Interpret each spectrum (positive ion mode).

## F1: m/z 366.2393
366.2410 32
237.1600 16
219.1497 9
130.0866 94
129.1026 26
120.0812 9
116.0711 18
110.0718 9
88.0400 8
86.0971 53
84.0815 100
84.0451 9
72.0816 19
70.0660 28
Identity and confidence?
Likely formula C19H31N3O4 ([M+H]+, ion C19H32N3O4+). A better scan would help confirm this. Estimated probability 0.74. RT 8.8 min.
Chance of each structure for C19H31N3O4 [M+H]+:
COc1cc(CCC(=O)NCCCCNCCCNC(C)=O)ccc1O (in silico) 0.15
other 0.85

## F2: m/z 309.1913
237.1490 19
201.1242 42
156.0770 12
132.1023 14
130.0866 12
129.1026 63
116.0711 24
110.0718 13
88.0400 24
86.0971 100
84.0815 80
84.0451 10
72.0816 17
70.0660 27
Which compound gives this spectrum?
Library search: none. No confident formula. Fragments with one fitting formula: 86.0971 C5H12N+, 84.0815 C5H10N+, 70.0660 C4H8N+. Commonly read as 86.0971 (leucine or isoleucine immonium), 84.0815 (lysine or pipecolate immonium), 70.0660 (proline immonium), though other structures fit. RT 8.8 min.

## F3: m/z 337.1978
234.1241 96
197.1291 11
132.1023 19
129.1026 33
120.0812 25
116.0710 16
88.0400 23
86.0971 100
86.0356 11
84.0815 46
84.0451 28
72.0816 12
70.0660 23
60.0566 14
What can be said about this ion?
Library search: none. No confident formula. Fragments with one fitting formula: 86.0971 C5H12N+, 84.0815 C5H10N+, 84.0451 C4H6NO+. Commonly read as 86.0971 (leucine or isoleucine immonium), 84.0815 (lysine or pipecolate immonium), 84.0451 (glutamate or glutamine fragment), though other structures fit. RT 8.8 min.

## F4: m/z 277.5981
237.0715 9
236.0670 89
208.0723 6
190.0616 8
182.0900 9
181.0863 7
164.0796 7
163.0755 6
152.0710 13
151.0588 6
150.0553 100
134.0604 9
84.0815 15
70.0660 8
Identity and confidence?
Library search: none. No confident formula. Fragments with one fitting formula: 70.0660 C4H8N+. RT 8.9 min.

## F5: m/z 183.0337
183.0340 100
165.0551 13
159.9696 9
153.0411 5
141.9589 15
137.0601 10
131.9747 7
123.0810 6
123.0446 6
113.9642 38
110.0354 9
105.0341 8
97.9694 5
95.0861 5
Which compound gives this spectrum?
Probably not a sample metabolite as such: iron adduct ion, FeC7H13NO+. Estimated probability 0.76. RT 8.9 min.

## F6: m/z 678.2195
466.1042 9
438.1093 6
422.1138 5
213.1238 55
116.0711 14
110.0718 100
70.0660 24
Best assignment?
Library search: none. Ranked ion formulas (unconfirmed): C27H40N3O15S+, score 0.24. Fragments with one fitting formula: 116.0711 C5H10NO2+, 110.0718 C5H8N3+, 70.0660 C4H8N+. Commonly read as 110.0718 (histidine immonium), 70.0660 (proline immonium), though other structures fit. RT 9.0 min.

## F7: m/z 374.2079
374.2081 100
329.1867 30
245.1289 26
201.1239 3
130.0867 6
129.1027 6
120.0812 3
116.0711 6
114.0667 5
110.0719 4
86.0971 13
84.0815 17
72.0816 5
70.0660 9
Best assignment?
Best ion formula, uncertain: C20H28N3O4+. Estimated probability 0.57. RT 9.0 min.

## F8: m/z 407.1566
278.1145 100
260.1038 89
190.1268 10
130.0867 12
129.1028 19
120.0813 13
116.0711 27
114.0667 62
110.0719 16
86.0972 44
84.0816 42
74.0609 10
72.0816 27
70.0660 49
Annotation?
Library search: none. Ranked ion formulas (unconfirmed): C18H23N4O7+, score 0.40. Losses from the precursor: C5H7NO3 to 278.1145. Fragments with one fitting formula: 114.0667 C4H8N3O+, 86.0972 C5H12N+, 70.0660 C4H8N+. Commonly read as 86.0972 (leucine or isoleucine immonium), 70.0660 (proline immonium), though other structures fit. RT 9.0 min.

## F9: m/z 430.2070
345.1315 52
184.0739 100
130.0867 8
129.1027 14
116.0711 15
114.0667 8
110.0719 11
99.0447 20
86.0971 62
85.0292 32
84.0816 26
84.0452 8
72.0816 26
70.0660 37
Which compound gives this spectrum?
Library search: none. No confident formula. Fragments with one fitting formula: 86.0971 C5H12N+, 85.0292 C4H5O2+, 70.0660 C4H8N+. Commonly read as 70.0660 (proline immonium), though other structures fit. RT 9.0 min.

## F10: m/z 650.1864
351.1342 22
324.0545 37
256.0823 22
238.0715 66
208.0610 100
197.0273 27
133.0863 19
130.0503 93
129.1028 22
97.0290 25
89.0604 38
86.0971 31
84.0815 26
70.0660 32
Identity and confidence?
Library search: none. No confident formula. Fragments with one fitting formula: 130.0503 C5H8NO3+, 89.0604 C4H9O2+, 70.0660 C4H8N+. Commonly read as 89.0604 (polyethylene glycol unit), 70.0660 (proline immonium), though other structures fit. RT 9.1 min.

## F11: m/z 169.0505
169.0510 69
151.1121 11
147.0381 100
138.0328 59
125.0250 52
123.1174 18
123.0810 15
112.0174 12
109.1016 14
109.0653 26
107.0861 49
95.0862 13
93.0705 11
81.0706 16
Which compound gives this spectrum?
Best ion formula, uncertain: C8H9O4+. Another ion of the same compound would help confirm this. Much of the strong signal is not assigned to this ion. RT 9.1 min.

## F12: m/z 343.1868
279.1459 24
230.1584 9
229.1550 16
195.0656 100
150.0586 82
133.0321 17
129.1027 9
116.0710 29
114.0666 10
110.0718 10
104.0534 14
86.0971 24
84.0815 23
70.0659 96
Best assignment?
Best ion formula, uncertain: C16H27N2O6+. Estimated probability 0.59. RT 9.1 min.

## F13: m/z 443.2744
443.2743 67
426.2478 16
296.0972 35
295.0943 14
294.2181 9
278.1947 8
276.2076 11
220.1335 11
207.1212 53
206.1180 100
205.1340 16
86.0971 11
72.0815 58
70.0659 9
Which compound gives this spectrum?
Best ion formula, uncertain: C25H36N3O4+. What was isolated is the M+1 isotope of that ion. Estimated probability 0.50. RT 9.2 min.

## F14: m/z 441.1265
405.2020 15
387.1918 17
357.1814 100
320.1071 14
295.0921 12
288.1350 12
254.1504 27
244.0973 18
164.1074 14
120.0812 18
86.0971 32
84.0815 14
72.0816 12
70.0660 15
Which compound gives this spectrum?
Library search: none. No confident formula. Fragments with one fitting formula: 120.0812 C8H10N+, 86.0971 C5H12N+, 70.0660 C4H8N+. Commonly read as 120.0812 (phenylalanine immonium), 86.0971 (leucine or isoleucine immonium), 70.0660 (proline immonium), though other structures fit. RT 9.2 min.

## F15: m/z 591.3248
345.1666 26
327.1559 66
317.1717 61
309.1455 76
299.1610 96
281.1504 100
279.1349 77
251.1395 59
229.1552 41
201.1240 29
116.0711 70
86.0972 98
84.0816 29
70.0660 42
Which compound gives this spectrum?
Likely formula C26H46N4O11 ([M+H]+, ion C26H47N4O11+). Estimated probability 0.74. RT 9.3 min.

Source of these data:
Sample origin: Mus musculus
Mass spectrometer: Q-Exactive
Study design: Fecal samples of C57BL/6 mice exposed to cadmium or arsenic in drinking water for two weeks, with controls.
Sample: strain: C57BL/6; method: nanoLC Q-Exactive positive DDA; material: feces; time: 2 weeks exposure; medium: drinking water
Data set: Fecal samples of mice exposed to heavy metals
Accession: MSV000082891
